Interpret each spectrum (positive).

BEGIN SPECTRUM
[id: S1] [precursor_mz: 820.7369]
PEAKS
* 95.0855: 120 C7H11+
* 547.4719: 536 C35H63O4+
* 549.4877: 1000 C35H65O4+
* 550.4905: 75
* 820.7394: 610 precursor
END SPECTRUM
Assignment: Tentative composition C51H98NO6+.

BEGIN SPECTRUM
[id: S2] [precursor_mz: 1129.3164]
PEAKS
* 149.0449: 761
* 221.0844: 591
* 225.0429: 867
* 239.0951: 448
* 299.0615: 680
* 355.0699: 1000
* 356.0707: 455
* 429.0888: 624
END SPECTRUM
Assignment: Reads as siloxane background ion.

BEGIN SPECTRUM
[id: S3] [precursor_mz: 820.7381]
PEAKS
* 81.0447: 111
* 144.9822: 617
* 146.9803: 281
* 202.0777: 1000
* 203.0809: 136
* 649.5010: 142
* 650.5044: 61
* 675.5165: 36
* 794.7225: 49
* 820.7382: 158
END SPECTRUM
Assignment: Composition C51H98NO6+; not identified further. This scan alone may not settle the call.

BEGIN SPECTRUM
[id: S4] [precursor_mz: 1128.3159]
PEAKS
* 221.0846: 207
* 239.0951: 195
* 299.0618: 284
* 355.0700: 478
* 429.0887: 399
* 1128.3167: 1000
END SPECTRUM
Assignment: Reads as siloxane background ion.

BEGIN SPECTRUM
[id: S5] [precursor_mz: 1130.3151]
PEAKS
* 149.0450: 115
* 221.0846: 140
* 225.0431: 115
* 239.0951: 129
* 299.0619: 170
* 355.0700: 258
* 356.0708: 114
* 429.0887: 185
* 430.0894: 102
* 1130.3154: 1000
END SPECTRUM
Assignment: Reads as siloxane background ion.

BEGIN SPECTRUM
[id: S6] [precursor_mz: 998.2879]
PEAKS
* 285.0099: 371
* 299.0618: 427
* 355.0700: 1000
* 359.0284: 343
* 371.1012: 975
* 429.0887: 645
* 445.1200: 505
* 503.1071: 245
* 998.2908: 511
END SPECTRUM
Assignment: Reads as siloxane background ion.

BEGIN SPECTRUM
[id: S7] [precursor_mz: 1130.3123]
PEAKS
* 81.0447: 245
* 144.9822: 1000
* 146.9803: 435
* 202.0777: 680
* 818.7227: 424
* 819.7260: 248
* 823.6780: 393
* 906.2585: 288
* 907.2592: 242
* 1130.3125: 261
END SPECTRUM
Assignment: Reads as siloxane background ion. This scan alone may not settle the call.

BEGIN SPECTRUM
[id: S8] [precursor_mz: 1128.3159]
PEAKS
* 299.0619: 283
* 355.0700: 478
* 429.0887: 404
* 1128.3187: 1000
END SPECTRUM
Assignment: Reads as siloxane background ion.

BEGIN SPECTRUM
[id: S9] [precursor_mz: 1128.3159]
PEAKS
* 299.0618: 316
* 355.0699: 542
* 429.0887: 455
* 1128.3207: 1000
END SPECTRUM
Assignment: Reads as siloxane background ion.

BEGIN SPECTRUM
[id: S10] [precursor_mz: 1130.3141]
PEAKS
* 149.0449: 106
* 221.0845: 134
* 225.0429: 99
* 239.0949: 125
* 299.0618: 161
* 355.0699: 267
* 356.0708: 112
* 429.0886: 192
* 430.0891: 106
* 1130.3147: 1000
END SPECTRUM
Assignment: Low-mass fragments fit 149.0449 C5H9O5+.

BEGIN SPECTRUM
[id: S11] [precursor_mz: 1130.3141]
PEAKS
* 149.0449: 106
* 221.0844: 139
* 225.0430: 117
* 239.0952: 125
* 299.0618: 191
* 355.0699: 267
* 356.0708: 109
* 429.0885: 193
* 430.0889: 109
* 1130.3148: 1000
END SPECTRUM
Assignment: Low-mass fragments fit 149.0449 C5H9O5+.

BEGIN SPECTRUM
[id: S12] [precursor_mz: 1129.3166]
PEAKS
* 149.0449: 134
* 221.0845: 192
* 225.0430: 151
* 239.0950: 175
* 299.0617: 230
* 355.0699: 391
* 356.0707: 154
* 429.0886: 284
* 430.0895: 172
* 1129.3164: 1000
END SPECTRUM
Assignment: Low-mass fragments fit 149.0449 C5H9O5+.

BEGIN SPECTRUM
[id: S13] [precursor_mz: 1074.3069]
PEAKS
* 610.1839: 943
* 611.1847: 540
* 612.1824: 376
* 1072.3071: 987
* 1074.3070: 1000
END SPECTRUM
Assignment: Reads as siloxane background ion. This scan alone may not settle the call.

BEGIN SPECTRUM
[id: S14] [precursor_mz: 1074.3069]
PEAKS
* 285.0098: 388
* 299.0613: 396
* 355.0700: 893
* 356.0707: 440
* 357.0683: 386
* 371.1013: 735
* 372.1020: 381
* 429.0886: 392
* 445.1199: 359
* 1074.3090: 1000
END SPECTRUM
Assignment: Reads as siloxane background ion.

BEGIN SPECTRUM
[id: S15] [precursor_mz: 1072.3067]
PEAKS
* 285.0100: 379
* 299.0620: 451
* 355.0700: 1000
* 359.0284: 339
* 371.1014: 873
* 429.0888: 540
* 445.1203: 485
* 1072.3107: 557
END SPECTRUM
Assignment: Reads as siloxane background ion.

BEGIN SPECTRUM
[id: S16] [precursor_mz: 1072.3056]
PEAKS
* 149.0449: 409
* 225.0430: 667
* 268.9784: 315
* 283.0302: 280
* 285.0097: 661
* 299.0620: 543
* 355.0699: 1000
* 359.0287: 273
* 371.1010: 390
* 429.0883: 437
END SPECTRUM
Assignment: Reads as siloxane background ion.

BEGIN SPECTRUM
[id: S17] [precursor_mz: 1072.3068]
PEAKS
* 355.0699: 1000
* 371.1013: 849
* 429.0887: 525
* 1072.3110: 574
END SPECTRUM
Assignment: Reads as siloxane background ion.

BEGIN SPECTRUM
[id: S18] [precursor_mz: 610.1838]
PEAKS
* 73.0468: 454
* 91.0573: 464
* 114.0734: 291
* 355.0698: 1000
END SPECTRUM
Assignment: Reads as siloxane background ion. This scan alone may not settle the call.

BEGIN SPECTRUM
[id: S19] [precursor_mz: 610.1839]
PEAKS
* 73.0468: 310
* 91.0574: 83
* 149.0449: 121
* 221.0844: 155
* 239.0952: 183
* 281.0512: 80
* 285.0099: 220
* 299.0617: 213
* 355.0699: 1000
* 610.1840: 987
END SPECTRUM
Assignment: Reads as siloxane background ion.

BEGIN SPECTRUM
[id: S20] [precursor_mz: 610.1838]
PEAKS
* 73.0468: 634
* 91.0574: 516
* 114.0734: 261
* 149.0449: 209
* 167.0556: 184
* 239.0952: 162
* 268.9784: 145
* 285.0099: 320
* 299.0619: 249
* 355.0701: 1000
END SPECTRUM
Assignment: Reads as siloxane background ion.

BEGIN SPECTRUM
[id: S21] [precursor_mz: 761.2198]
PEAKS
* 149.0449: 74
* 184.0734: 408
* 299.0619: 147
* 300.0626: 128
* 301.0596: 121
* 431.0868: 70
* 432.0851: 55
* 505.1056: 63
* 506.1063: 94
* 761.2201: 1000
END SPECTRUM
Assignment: Low-mass fragments fit 149.0449 C5H9O5+.

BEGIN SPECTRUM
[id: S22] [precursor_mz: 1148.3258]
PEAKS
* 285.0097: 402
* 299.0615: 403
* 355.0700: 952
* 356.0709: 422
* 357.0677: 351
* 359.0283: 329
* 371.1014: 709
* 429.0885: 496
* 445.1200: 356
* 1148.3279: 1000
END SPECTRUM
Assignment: Reads as siloxane background ion.

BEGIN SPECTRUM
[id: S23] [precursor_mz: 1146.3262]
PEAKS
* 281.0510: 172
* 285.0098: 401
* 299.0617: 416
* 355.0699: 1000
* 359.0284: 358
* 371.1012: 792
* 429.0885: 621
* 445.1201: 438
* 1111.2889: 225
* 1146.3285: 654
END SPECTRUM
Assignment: Precursor loses H2O + NH3 to 1111.2889.

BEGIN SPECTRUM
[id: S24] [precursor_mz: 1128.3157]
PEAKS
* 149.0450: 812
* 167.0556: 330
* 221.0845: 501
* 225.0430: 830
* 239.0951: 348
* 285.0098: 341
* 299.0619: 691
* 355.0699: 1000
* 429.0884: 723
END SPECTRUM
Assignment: Reads as siloxane background ion.

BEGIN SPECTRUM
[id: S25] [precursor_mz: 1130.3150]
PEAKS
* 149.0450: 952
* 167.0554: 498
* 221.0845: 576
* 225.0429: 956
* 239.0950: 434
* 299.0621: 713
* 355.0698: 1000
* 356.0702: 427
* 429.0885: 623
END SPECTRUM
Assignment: Reads as siloxane background ion.

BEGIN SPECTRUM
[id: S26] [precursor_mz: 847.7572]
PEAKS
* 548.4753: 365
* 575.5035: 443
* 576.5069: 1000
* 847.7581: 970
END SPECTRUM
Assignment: Composition C53H100NO6+; not identified further. What was isolated is the M+1 isotope of that ion.

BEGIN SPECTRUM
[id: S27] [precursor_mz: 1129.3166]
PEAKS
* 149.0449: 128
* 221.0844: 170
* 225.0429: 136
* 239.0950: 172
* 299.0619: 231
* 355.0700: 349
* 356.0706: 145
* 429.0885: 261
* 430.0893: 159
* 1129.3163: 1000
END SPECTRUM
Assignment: Low-mass fragments fit 149.0449 C5H9O5+.

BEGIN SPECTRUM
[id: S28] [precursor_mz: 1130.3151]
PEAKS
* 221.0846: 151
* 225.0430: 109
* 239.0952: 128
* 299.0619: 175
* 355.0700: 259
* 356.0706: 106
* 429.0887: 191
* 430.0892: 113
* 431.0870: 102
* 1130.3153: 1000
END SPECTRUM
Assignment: Reads as siloxane background ion.

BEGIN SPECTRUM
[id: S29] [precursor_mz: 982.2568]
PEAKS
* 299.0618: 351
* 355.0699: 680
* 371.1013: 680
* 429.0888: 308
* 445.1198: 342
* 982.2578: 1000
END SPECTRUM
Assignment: Reads as siloxane background ion.

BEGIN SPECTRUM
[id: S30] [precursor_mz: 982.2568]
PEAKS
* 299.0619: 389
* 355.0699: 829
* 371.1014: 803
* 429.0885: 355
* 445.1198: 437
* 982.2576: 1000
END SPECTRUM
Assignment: Reads as siloxane background ion.
